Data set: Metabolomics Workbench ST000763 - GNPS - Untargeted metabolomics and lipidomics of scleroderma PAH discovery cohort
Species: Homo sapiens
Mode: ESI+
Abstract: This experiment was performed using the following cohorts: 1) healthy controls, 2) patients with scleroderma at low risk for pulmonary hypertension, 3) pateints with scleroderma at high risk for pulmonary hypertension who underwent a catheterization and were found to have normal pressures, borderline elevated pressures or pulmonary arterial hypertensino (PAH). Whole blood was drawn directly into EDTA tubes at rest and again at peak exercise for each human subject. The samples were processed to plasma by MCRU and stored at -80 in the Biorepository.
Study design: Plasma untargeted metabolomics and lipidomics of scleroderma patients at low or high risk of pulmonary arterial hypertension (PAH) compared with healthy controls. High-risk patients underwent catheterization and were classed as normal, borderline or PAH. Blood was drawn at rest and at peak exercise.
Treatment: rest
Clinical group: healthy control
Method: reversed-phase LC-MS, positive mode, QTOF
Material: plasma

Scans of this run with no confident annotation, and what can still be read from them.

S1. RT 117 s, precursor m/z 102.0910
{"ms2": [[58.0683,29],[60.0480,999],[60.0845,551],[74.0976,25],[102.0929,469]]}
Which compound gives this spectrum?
Tentative composition C5H12NO+.

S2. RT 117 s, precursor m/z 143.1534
{"ms2": [[59.0633,97],[60.0472,10],[60.0822,10],[84.0819,81,"C5H10N+"],[101.1078,155,"C5H13N2+"],[102.0907,25],[143.1548,999,"C8H19N2+ (precursor)"]]}
Which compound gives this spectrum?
Likely formula C8H18N2 ([M+H]+, ion C8H19N2+). Likely class: Organonitrogen compounds. Confidence 0.87.
Candidates for C8H18N2 [M+H]+, with the chance of each: N,N'-di(propan-2-yl)ethene-1,2-diamine, CC(C)NC=CNC(C)C 0.06; N,N'-di(propan-2-yl)ethanimidamide, CC(=NC(C)C)NC(C)C 0.06; something else 0.88

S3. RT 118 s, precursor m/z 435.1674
{"ms2": [[82.9945,37],[159.0172,43],[165.0297,105],[183.0426,240],[229.0027,665,"C5H11O6P2+"],[310.1586,44],[334.1813,45],[379.1084,108,"C15H25O7P2+"],[417.3269,76],[435.1686,999,"C19H33O7P2+ (precursor)"]]}
What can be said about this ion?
Likely formula C19H32O7P2 ([M+H]+, ion C19H33O7P2+). Confidence 0.78.
Candidates for C19H32O7P2 [M+H]+, with the chance of each: CC(C)(C)c1ccc(OP2OCC(CO)(COP(O)O)CO2)c(C(C)(C)C)c1 (in silico) 0.18; something else 0.82

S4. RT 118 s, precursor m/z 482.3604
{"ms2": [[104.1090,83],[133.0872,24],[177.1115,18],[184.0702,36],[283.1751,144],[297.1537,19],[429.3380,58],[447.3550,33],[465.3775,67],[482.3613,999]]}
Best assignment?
Tentative composition C24H53NO6P+.

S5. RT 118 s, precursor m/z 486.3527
{"ms2": [[88.1130,444,"C5H14N+"],[135.1178,40,"C10H15+"],[171.1331,18],[189.1463,57],[405.3803,28],[433.3651,116,"C28H49O3+"],[451.3398,30],[451.3811,44],[469.3795,158],[486.3588,999,"C28H49NNaO4+ (precursor)"]]}
What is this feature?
Tentative composition C28H49NNaO4+. This ion alone may not settle the call. Confidence 0.55.

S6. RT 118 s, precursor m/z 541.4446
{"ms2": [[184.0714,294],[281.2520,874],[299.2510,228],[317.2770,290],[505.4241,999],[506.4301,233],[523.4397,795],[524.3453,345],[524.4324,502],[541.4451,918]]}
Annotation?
Tentative composition C32H61O6+.

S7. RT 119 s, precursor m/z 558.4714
{"ms2": [[225.1853,214,"C14H25O2+"],[245.2278,227,"C18H29+"],[261.2093,185,"C17H27NO+•"],[263.2384,307,"C18H31O+"],[281.2472,999,"C18H33O2+"],[299.2588,305,"C18H35O3+"],[317.2709,715,"C18H37O4+"],[505.4265,518,"C32H57O4+"],[523.4420,759],[541.4501,492,"C32H61O6+"]]}
What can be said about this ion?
Tentative composition C32H64NO6+. Confidence 0.89.

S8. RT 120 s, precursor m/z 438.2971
{"ms2": [[89.0590,18],[133.0853,25],[239.1486,120],[266.2851,202,"C18H36N+"],[284.2942,98,"C18H38NO+"],[364.2617,39,"C18H39NO4P+"],[420.2872,110,"C21H43NO5P+"],[421.3224,28],[421.3508,104],[438.2949,999,"C21H45NO6P+ (precursor)"]]}
Annotation?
Tentative composition C21H45NO6P+. Confidence 0.53.
